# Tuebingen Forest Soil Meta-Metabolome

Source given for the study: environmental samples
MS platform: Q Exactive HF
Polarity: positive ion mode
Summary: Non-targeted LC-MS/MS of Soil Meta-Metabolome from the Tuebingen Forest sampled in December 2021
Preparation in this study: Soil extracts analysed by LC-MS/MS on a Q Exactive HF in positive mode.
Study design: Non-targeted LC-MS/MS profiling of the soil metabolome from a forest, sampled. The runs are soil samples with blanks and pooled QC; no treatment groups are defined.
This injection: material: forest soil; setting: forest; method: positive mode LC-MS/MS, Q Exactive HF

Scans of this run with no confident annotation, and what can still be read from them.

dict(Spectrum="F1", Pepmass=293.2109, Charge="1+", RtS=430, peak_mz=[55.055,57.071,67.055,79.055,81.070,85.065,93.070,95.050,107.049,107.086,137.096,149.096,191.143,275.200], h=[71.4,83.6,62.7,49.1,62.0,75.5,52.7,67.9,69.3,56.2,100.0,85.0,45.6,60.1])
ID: C18H29O3+; most likely C18H28O3 as [M+H]+. No structure assigned.
Peak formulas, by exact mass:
55.055 C4H7+
57.071 C4H9+
67.055 C5H7+
79.055 C6H7+
81.070 C6H9+
85.065 C5H9O+
93.070 C7H9+
95.050 C6H7O+ loss of C12H22O2
107.049 C7H7O+ loss of C11H22O2
107.086 C8H11+ loss of C10H18O3
137.096 C9H13O+ loss of C9H16O2
149.096 C10H13O+ loss of C8H16O2
191.143 C13H19O+ loss of C5H10O2
275.200 C18H27O2+ loss of H2O

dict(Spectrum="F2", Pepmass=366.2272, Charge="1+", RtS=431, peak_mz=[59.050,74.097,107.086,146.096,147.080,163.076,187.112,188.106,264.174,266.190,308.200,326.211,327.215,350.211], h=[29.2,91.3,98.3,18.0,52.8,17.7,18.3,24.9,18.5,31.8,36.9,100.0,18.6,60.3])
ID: Ion formula C20H32NO5+; adduct and structure open.
Peak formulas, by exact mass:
59.050 C3H7O+
107.086 C8H11+
147.080 C10H11O+
163.076 C10H11O2+
187.112 C13H15O+ loss of C7H17NO4
188.106 C12H14NO+ loss of C8H18O4
264.174 C19H22N+ loss of CH10O5
266.190 C19H24N+ loss of CH8O5

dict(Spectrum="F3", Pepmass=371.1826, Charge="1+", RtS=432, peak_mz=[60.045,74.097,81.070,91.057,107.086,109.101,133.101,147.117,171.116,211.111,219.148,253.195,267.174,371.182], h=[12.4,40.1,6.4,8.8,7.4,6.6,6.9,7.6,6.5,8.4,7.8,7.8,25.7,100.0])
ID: Tentative composition C20H28NaO5+.
Peak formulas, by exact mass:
81.070 C6H9+
107.086 C8H11+
109.101 C8H13+
211.111 C15H15O+ loss of C5H13NaO4
253.195 C19H25+ loss of CH3NaO5
267.174 C19H23O+ loss of CH5NaO4
371.182 C20H28NaO5+ precursor

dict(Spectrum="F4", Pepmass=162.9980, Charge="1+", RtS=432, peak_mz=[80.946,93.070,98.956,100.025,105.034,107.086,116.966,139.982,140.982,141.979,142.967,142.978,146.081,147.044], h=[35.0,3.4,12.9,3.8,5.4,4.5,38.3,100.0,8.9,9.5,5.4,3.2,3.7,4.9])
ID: Likely inorganic or metal-containing ion.

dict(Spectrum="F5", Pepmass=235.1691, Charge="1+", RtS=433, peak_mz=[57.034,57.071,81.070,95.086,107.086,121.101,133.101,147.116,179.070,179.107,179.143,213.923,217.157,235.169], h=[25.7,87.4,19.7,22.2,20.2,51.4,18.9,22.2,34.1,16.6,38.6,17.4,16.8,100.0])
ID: C15H23O2+; most likely C15H22O2 as [M+H]+. No structure assigned.
Peak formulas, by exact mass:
57.034 C3H5O+ loss of C12H18O
57.071 C4H9+ loss of C11H14O2
81.070 C6H9+ loss of C9H14O2
95.086 C7H11+ loss of C8H12O2
107.086 C8H11+ loss of C7H12O2
179.107 C11H15O2+ loss of C4H8
179.143 C12H19O+ loss of C3H4O
235.169 C15H23O2+ precursor

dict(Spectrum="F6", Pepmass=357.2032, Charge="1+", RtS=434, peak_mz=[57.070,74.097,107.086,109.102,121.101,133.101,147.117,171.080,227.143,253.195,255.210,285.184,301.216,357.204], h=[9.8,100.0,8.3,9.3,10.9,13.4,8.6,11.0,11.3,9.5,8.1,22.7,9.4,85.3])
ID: Ion formula C20H30NaO4+; adduct and structure open. A better scan would help confirm this.

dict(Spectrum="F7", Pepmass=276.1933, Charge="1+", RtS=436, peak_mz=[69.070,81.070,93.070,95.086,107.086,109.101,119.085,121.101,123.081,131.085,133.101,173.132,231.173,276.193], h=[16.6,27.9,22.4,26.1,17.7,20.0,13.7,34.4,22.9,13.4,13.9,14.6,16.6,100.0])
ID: Tentative composition C15H27NNaO2+. Another ion of the same compound would help confirm this.
Peak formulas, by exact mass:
69.070 C5H9+
81.070 C6H9+ loss of C9H18NNaO2
93.070 C7H9+ loss of C8H18NNaO2
95.086 C7H11+ loss of C8H16NNaO2
107.086 C8H11+ loss of C7H16NNaO2
109.101 C8H13+ loss of C7H14NNaO2
119.085 C9H11+ loss of C6H16NNaO2
123.081 C8H11O+ loss of C7H16NNaO
276.193 C15H27NNaO2+ precursor

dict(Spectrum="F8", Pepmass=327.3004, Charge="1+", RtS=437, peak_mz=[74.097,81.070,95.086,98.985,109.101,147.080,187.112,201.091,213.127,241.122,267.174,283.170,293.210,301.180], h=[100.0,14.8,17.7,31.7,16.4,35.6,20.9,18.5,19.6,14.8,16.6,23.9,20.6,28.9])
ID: Ion formula C19H39N2O2+; adduct and structure open. A better scan would help confirm this.
Peak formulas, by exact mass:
74.097 C4H12N+
81.070 C6H9+
95.086 C7H11+
109.101 C8H13+
147.080 C10H11O+ loss of C9H28N2O
